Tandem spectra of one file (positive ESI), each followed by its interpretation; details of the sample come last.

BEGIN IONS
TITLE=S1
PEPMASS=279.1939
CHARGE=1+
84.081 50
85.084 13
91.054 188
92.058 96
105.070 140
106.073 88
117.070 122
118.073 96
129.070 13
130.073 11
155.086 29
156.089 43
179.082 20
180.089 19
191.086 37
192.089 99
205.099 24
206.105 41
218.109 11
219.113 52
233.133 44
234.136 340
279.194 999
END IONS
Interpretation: Losses from the precursor: C2H7N to 234.136. Ion formula C20H24N+; adduct and structure open. The selected precursor is its M+1 isotope peak. RT = 5.0 min

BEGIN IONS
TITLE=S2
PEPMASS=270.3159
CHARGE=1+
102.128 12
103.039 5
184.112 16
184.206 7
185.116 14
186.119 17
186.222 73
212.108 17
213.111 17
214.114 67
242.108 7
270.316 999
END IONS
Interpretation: Small ions: 102.128 C6H16N+. RT = 5.6 min

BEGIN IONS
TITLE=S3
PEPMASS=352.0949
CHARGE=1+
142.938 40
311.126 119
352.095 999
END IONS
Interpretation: Tentative composition C18H19KNO4+. This ion alone may not settle the call. RT = 5.8 min

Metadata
Acquired on: Q Exactive
Run details: run type: pooled QC
Project: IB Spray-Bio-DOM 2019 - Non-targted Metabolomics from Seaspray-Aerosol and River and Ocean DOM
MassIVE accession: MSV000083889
